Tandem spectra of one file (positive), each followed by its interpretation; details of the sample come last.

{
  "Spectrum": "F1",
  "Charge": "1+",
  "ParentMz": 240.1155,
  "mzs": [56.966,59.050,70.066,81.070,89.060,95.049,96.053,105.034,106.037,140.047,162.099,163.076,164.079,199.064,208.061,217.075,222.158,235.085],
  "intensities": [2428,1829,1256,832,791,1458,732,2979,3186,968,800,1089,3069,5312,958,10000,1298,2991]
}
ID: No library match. No formula scored well. Small ions: 81.070 C6H9+, 70.066 C4H8N+, 59.050 C3H7O+. Retention 3.0 min.

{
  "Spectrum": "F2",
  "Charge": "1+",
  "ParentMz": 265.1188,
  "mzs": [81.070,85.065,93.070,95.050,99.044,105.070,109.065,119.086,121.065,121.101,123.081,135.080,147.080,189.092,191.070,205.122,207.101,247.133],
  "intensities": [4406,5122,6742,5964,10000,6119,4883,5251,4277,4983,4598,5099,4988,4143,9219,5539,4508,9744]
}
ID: [M+H]+ of C13H16N2O4, probably Phenylacetylglutamine, NC(=O)CCC(NC(=O)Cc1ccccc1)C(=O)O. Likely class: Carboxylic acids and derivatives. This scan alone may not settle the call. (p = 0.75). Retention 3.0 min.
Structure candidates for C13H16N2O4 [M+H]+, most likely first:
  Phenylacetylglutamine, NC(=O)CCC(NC(=O)Cc1ccccc1)C(=O)O 0.75
  something else 0.25

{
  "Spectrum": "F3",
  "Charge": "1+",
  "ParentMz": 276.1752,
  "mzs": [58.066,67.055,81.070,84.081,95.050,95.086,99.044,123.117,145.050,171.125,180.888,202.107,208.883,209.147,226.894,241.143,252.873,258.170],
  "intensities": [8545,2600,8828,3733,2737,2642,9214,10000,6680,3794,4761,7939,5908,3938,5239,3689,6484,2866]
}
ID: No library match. No formula scored well. Small ions: 123.117 C9H15+, 95.086 C7H11+, 84.081 C5H10N+, 81.070 C6H9+, 58.066 C3H8N+. Often a marker: 84.081 (lysine or pipecolate immonium); isomers are possible. Retention 3.0 min.

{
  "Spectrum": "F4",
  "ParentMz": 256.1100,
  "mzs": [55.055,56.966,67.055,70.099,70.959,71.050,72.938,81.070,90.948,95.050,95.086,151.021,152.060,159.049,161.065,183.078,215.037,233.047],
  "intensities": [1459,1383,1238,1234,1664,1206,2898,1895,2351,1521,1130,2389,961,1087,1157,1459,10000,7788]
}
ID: Likely iron adduct ion: FeC10H25O2Na+. (p = 0.81). Retention 3.0 min.

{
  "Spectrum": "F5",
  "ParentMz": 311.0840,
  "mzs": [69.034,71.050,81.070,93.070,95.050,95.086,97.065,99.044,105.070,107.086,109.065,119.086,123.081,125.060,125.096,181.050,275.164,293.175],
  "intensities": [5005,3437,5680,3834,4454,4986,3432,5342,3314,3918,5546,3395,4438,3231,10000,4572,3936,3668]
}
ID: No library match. Formula candidates: C18H16O3P+, score 0.53; C19H16ClO2+, score 0.13. Top candidate: [M+H]+ of C18H15O3P. Under C18H16O3P+: main product ions: 119.086 C9H11+, 107.086 C8H11+, 105.070 C8H9+, 93.070 C7H9+, 81.070 C6H9+. Retention 3.0 min.

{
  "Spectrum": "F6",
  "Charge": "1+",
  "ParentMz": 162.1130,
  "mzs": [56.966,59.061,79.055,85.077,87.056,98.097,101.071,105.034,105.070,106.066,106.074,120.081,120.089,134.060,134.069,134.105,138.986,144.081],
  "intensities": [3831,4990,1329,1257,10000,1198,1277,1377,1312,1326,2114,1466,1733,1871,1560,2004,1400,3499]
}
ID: Assigned ions: 98.097 C6H12N+, 79.055 C6H7+. Best ion formula, uncertain: C7H16NO3+. Some main peaks are unassigned, so the spectrum may be mixed. Retention 3.0 min.

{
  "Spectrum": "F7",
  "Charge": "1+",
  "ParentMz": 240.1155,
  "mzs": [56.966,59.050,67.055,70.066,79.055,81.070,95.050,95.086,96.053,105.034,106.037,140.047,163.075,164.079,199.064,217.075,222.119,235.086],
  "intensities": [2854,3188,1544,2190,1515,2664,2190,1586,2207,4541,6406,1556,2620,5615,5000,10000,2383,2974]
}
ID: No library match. No formula scored well. Small ions: 95.086 C7H11+, 95.050 C6H7O+, 81.070 C6H9+, 70.066 C4H8N+, 59.050 C3H7O+. Often a marker: 70.066 (proline immonium); isomers are possible. Retention 3.0 min.

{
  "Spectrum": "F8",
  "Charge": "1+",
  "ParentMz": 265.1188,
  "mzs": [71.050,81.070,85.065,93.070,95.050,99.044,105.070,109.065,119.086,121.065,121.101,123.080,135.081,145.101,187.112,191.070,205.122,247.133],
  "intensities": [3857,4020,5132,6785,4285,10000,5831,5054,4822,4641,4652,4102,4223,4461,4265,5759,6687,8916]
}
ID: [M+H]+ of C13H16N2O4, probably Phenylacetylglutamine, NC(=O)CCC(NC(=O)Cc1ccccc1)C(=O)O. Likely class: Carboxylic acids and derivatives. This scan alone may not settle the call. (p = 0.75). Retention 3.0 min.
Structure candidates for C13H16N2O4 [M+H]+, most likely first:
  Phenylacetylglutamine, NC(=O)CCC(NC(=O)Cc1ccccc1)C(=O)O 0.75
  something else 0.25

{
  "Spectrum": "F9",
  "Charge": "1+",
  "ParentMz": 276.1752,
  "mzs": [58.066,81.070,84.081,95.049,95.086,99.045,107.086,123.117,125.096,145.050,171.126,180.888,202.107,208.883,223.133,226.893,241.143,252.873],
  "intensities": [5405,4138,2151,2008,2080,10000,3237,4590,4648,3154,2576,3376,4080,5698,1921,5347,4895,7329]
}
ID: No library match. No formula scored well. Small ions: 123.117 C9H15+, 95.086 C7H11+, 84.081 C5H10N+, 81.070 C6H9+, 58.066 C3H8N+. Often a marker: 84.081 (lysine or pipecolate immonium); isomers are possible. Retention 3.0 min.

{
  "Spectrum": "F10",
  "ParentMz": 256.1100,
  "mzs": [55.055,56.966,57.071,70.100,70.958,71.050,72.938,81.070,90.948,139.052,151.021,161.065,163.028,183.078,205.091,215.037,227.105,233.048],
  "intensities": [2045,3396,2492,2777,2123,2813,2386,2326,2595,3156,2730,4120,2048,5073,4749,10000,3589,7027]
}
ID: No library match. No formula scored well. Small ions: 81.070 C6H9+, 71.050 C4H7O+, 57.071 C4H9+, 55.055 C4H7+. Retention 3.0 min.

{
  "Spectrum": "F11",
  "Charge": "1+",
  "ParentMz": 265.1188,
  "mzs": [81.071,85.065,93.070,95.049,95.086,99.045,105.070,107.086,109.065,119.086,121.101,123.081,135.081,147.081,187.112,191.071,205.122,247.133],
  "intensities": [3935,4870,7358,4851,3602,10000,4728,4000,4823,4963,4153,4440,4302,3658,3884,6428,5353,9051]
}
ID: [M+H]+ of C13H16N2O4, probably Phenylacetylglutamine, NC(=O)CCC(NC(=O)Cc1ccccc1)C(=O)O. This scan alone may not settle the call. (p = 0.75). Retention 3.0 min.
Structure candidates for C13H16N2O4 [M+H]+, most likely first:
  Phenylacetylglutamine, NC(=O)CCC(NC(=O)Cc1ccccc1)C(=O)O 0.75
  something else 0.25

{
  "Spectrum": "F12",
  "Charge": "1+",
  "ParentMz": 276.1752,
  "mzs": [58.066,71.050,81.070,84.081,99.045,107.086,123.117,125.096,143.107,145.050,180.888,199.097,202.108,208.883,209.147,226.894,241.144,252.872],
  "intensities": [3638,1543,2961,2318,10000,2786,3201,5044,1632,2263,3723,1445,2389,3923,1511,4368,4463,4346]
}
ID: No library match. No formula scored well. Small ions: 123.117 C9H15+, 99.045 C5H7O2+, 84.081 C5H10N+, 81.070 C6H9+, 58.066 C3H8N+. Often a marker: 84.081 (lysine or pipecolate immonium); isomers are possible. Retention 3.0 min.

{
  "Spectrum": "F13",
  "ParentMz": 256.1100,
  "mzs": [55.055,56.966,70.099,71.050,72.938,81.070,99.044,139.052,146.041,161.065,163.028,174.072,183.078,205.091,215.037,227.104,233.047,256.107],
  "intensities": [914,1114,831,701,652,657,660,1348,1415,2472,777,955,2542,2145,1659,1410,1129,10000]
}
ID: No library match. No formula scored well. Small ions: 81.070 C6H9+, 71.050 C4H7O+, 55.055 C4H7+. Retention 3.0 min.

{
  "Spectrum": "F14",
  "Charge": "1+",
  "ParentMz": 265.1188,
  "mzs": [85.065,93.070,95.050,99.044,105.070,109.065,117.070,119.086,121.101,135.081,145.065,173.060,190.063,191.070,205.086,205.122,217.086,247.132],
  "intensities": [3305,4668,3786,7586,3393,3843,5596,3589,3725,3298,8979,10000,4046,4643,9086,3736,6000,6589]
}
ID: Main product ions: 205.086 C12H13O3+, 173.060 C11H9O2+, 145.065 C10H9O+. Best ion formula, uncertain: C13H17N2O4+. (p = 0.60). Retention 3.0 min.

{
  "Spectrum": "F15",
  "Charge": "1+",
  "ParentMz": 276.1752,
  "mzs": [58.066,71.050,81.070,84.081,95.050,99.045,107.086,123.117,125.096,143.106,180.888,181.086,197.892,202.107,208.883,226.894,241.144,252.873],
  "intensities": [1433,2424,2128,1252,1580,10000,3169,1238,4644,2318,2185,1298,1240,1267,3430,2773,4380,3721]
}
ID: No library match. No formula scored well. Small ions: 123.117 C9H15+, 84.081 C5H10N+, 81.070 C6H9+, 71.050 C4H7O+, 58.066 C3H8N+. Retention 3.0 min.

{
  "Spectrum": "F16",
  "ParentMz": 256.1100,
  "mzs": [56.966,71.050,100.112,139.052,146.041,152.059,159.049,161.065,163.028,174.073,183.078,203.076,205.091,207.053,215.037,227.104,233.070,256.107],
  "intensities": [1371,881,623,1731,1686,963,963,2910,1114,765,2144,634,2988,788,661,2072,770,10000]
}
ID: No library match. No formula scored well. Small ions: 100.112 C6H14N+, 71.050 C4H7O+. Retention 3.0 min.

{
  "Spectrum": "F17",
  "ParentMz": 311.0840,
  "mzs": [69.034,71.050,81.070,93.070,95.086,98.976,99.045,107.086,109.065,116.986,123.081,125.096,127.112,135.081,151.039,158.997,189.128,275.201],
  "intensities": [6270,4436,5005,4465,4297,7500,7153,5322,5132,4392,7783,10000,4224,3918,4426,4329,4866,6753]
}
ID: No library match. No formula scored well. Small ions: 107.086 C8H11+, 93.070 C7H9+, 81.070 C6H9+, 71.050 C4H7O+, 69.034 C4H5O+. Retention 3.0 min.

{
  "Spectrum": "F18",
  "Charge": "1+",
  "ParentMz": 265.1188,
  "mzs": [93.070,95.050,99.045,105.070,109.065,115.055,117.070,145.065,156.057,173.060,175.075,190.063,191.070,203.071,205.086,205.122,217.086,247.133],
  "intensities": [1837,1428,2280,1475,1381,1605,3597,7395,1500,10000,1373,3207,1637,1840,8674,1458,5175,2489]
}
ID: Fragment formulas: 205.086 C12H13O3+, 173.060 C11H9O2+, 145.065 C10H9O+. Best ion formula, uncertain: C13H17N2O4+. (p = 0.60). Retention 3.0 min.

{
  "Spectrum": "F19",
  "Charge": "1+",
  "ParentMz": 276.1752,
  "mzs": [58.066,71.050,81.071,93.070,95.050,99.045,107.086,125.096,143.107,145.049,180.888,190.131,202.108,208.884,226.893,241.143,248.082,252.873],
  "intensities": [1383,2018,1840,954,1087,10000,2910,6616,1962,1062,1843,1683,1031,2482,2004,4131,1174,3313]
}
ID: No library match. No formula scored well. Small ions: 93.070 C7H9+, 81.071 C6H9+, 71.050 C4H7O+, 58.066 C3H8N+. Retention 3.0 min.

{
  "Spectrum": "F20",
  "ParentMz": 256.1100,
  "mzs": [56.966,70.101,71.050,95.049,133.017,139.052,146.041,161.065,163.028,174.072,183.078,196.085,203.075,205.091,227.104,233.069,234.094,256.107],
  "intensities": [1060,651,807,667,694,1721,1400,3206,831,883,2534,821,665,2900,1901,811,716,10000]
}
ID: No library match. No formula scored well. Small ions: 71.050 C4H7O+. Retention 3.0 min.

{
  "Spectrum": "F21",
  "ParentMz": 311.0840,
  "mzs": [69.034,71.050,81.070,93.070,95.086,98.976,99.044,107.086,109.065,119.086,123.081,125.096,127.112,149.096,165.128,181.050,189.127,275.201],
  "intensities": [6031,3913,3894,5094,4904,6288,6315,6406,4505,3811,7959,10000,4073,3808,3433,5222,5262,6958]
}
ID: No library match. No formula scored well. Small ions: 107.086 C8H11+, 95.086 C7H11+, 93.070 C7H9+, 71.050 C4H7O+, 69.034 C4H5O+. Retention 3.0 min.

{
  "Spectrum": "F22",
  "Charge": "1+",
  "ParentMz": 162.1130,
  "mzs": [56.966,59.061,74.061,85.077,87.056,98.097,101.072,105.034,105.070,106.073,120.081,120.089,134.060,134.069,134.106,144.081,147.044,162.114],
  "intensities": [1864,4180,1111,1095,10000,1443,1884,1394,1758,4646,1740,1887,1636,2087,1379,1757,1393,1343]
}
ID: Assigned ions: 98.097 C6H12N+, 74.061 C3H8NO+. Best ion formula, uncertain: C7H16NO3+. Some main peaks are unassigned, so the spectrum may be mixed. Retention 3.0 min.

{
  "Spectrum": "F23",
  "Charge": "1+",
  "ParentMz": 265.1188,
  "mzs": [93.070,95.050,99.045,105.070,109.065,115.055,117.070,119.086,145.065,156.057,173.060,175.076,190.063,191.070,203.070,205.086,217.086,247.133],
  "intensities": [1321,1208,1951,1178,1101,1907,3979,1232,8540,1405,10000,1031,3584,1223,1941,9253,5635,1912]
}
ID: Assigned ions: 205.086 C12H13O3+, 173.060 C11H9O2+, 145.065 C10H9O+, 117.070 C9H9+. Likely formula C13H16N2O4 ([M+H]+, ion C13H17N2O4+). (p = 0.74). Retention 3.0 min.

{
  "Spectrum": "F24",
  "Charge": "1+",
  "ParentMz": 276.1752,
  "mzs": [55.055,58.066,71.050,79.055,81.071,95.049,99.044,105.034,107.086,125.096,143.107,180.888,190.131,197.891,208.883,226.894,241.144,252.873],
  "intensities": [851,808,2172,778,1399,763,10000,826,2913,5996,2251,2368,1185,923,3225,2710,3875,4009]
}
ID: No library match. No formula scored well. Small ions: 81.071 C6H9+, 79.055 C6H7+, 71.050 C4H7O+, 58.066 C3H8N+, 55.055 C4H7+. Retention 3.0 min.

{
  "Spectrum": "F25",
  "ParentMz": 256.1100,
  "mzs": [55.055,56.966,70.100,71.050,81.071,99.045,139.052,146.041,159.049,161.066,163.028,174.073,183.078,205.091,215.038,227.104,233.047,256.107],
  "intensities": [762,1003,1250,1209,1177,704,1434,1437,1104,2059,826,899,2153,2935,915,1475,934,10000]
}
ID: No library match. No formula scored well. Small ions: 81.071 C6H9+, 71.050 C4H7O+, 55.055 C4H7+. Retention 3.0 min.

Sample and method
Source given for the study: chemicals
Mass spectrometer: Q Exactive Plus
Preparation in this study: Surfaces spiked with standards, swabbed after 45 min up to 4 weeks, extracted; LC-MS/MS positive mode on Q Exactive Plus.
Dose: 1 uM
Time: 45 min
Setting: Floor surface
Material: carnitine
Project: Swabbing Project Massive Documents data
Tags: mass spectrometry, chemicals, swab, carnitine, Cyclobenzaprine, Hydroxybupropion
